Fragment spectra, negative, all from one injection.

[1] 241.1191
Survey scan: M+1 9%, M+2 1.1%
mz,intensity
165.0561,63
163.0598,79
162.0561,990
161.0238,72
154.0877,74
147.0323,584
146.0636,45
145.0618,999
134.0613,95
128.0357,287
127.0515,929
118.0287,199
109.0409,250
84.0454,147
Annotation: C11H17N2O4-; most likely C11H18N2O4 as [M-H]-. No structure assigned. Likely class: Carboxylic acids and derivatives. A better scan would help confirm this. (p = 0.93). tR 149 s. Collision energy 15.
Fragment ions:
  84.0454 = C4H6NO-
  109.0409 = C5H5N2O-
  118.0287 = C7H4NO-
  127.0515 = C5H7N2O2-
  128.0357 = C5H6NO3-
  134.0613 = C8H8NO-
  145.0618 = C5H9N2O3- loss of C6H8O
  154.0877 = C8H12NO2- loss of C3H5NO2
  162.0561 = C9H8NO2- loss of C2H9NO2
  165.0561 = C9H9O3- loss of C2H8N2O
Ranked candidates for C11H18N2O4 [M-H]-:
  CCC=CCC(=O)NC(CCC(N)=O)C(=O)O (in silico) (11%)
  something else (89%)

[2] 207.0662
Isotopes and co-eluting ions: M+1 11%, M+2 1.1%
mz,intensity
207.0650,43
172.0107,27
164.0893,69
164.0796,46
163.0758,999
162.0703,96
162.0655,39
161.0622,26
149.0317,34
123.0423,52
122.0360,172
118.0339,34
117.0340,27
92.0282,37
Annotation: Best ion formula, uncertain: C11H11O4-. Possibly formed in the source. (p = 0.88). tR 150 s. Collision energy 15.
Fragment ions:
  163.0758 = C10H11O2- loss of CO2
  207.0650 = precursor

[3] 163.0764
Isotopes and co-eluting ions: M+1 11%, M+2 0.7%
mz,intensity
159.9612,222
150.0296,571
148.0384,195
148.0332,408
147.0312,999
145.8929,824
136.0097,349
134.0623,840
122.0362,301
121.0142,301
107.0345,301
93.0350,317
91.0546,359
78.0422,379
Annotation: Ion formula C10H11O2-; adduct and structure open. A better scan would help confirm this. Some main peaks are unassigned, so the spectrum may be mixed. tR 151 s. Collision energy 15.

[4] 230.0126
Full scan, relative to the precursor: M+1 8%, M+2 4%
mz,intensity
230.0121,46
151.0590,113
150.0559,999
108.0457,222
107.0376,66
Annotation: [M-H]- of C8H9NO5S; best candidate, uncertain: Paracetamol sulfate, CC(=O)Nc1ccc(OS(=O)(=O)O)cc1. (p = 0.62). tR 152 s. Collision energy 15.
Fragment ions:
  108.0457 = C6H6NO-
  150.0559 = C8H8NO2- loss of SO3
  230.0121 = precursor
Ranked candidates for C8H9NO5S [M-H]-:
  Paracetamol sulfate, CC(=O)Nc1ccc(OS(=O)(=O)O)cc1 (62%)
  something else (38%)

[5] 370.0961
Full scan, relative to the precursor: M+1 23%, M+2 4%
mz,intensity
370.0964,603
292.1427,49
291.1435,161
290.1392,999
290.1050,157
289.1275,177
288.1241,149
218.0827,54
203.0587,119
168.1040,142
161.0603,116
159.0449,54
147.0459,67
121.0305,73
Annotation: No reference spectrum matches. Ranked ion formulas (unconfirmed): C16H20NO7S- 0.40. Mass differences fit SO3 to 290.1392. tR 157 s. Collision energy 15.

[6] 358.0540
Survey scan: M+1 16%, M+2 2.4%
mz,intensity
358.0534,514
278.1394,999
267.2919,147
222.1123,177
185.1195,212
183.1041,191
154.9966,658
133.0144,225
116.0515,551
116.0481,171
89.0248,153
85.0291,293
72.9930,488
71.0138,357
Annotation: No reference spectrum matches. No formula scored well. tR 157 s. Collision energy 15.

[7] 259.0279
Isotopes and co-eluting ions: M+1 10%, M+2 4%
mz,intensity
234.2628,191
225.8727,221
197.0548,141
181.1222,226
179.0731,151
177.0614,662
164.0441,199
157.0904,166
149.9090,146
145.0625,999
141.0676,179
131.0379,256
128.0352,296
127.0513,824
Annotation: Best ion formula, uncertain: C10H11O6S-. A better scan would help confirm this. Some main peaks are unassigned, so the spectrum may be mixed. tR 158 s. Collision energy 15.

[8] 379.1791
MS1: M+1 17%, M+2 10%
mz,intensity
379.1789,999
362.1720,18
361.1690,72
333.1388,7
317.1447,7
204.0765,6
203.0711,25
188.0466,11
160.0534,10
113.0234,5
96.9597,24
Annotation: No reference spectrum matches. Ranked ion formulas (unconfirmed): C17H31O7S- 0.41. Mass differences fit H2O to 361.1690. tR 158 s. Collision energy 15.

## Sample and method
Instrument: Waters SYNAPT G2-S
